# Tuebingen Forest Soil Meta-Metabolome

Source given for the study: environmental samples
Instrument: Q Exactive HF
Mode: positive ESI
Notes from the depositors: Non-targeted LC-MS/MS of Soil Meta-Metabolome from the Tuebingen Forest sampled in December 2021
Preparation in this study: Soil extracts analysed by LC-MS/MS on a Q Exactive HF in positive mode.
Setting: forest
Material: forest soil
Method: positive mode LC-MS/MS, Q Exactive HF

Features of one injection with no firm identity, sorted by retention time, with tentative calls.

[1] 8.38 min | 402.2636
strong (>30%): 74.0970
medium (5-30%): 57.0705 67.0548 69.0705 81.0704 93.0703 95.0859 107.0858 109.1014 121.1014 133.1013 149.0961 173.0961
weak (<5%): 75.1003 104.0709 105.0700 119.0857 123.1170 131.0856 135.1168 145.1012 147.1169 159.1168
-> Low-mass fragments fit 109.1014 C8H13+, 107.0858 C8H11+, 95.0859 C7H11+, 93.0703 C7H9+, 81.0704 C6H9+. Formula: undetermined. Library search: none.

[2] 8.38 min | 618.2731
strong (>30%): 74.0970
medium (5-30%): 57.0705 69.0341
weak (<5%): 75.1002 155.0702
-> Low-mass fragments fit 74.0970 C4H12N+. Candidate ion formulas, none certain: C32H44NO9S+ (score 0.40, explains 66%). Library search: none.

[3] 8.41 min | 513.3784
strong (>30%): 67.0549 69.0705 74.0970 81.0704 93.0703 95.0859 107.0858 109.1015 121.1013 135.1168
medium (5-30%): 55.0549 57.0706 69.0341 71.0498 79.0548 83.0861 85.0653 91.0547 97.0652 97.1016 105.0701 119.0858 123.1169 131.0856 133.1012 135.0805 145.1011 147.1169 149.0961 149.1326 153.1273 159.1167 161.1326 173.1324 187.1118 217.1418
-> Low-mass fragments fit 161.1326 C12H17+, 153.1273 C10H17O+, 149.1326 C11H17+, 135.0805 C9H11O+, 123.1169 C9H15+, 119.0858 C9H11+, 109.1015 C8H13+, 107.0858 C8H11+, 105.0701 C8H9+, 97.1016 C7H13+, 97.0652 C6H9O+, 95.0859 C7H11+, 93.0703 C7H9+, 91.0547 C7H7+, 85.0653 C5H9O+, 83.0861 C6H11+, 81.0704 C6H9+, 79.0548 C6H7+. Commonly read as 91.0547 (benzyl or tropylium), though other structures fit. Formula: undetermined. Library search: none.

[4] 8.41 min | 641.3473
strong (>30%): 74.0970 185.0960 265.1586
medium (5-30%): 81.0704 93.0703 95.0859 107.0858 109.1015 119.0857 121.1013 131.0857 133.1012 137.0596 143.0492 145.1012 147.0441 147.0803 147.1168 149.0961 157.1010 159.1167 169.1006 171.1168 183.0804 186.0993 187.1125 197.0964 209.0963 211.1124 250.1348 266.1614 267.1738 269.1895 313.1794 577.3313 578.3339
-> Neutral losses: CH2O2 + H2O to 577.3313. Low-mass fragments fit 119.0857 C9H11+, 109.1015 C8H13+, 107.0858 C8H11+, 95.0859 C7H11+, 93.0703 C7H9+, 81.0704 C6H9+. Formula: undetermined. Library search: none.

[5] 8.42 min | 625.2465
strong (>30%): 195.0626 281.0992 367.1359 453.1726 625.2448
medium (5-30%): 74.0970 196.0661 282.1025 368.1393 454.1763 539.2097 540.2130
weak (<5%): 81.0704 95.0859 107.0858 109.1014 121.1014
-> [M+Na]+ of C28H42O14; best candidate, uncertain: CC1CC(=O)OC(C)CC(=O)OC(C)CC(=O)OC(C)CC(=O)OC(C)CC(=O)OC(C)CC(=O)OC(C)CC(=O)O1. Class: Carboxylic acids and derivatives.
Peak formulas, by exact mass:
- 81.0704: C6H9+
- 95.0859: C7H11+
- 109.1014: C8H13+
- 195.0626: C8H12NaO4+
- 281.0992: C12H18NaO6+
- 367.1359: C16H24NaO8+
- 453.1726: C20H30NaO10+
- 539.2097: C24H36NaO12+ loss of C4H6O2
- 625.2448: precursor
Chance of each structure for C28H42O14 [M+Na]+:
- CC1CC(=O)OC(C)CC(=O)OC(C)CC(=O)OC(C)CC(=O)OC(C)CC(=O)OC(C)CC(=O)OC(C)CC(=O)O1, p=0.57
- CCC1OC(=O)C(CC)OC(=O)C(CC)OC(=O)C(CC)OC(=O)C(CC)OC(=O)C(CC)OC(=O)C(CC)OC1=O, p=0.06
- something else, p=0.37

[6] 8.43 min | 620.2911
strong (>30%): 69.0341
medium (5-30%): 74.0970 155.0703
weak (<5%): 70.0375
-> [M+NH4]+ of C28H42O14; best candidate, uncertain: CC1CC(=O)OC(C)CC(=O)OC(C)CC(=O)OC(C)CC(=O)OC(C)CC(=O)OC(C)CC(=O)OC(C)CC(=O)O1. Class: Carboxylic acids and derivatives. This ion alone may not settle the call.
Peak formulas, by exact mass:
- 69.0341: C4H5O+
- 155.0703: C8H11O3+

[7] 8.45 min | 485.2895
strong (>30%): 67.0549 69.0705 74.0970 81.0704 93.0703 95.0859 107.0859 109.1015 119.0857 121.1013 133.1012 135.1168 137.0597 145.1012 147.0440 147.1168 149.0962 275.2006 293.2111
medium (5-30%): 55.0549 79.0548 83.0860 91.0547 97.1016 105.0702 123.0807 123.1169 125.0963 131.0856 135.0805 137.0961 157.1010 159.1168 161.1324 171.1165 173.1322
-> Ion formula probably C29H41O6+. The call may need more than this one scan.
Peak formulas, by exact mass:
- 55.0549: C4H7+
- 67.0549: C5H7+
- 69.0705: C5H9+
- 79.0548: C6H7+
- 81.0704: C6H9+
- 83.0860: C6H11+
- 91.0547: C7H7+
- 93.0703: C7H9+
- 95.0859: C7H11+
- 97.1016: C7H13+
- 105.0702: C8H9+
- 107.0859: C8H11+
- 109.1015: C8H13+
- 119.0857: C9H11+
- 123.0807: C8H11O+
- 123.1169: C9H15+
- 125.0963: C8H13O+
- 135.0805: C9H11O+
- 137.0597: C8H9O2+
- 137.0961: C9H13O+
- 147.0440: C9H7O2+
- 161.1324: C12H17+
- 275.2006: C18H27O2+
- 293.2111: C18H29O3+

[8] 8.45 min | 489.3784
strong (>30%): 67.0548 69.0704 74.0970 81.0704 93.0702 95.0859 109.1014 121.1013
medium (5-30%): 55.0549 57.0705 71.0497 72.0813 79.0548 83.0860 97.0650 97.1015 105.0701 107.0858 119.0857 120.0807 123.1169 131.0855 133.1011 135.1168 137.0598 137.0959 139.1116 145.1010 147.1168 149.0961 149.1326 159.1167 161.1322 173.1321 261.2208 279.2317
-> Low-mass fragments fit 161.1322 C12H17+, 149.1326 C11H17+, 139.1116 C9H15O+, 137.0959 C9H13O+, 137.0598 C8H9O2+, 123.1169 C9H15+, 120.0807 C8H10N+, 119.0857 C9H11+, 109.1014 C8H13+, 107.0858 C8H11+, 105.0701 C8H9+, 97.1015 C7H13+, 97.0650 C6H9O+, 95.0859 C7H11+, 93.0702 C7H9+, 83.0860 C6H11+, 81.0704 C6H9+, 79.0548 C6H7+, 74.0970 C4H12N+, 72.0813 C4H10N+. Formula: undetermined. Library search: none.
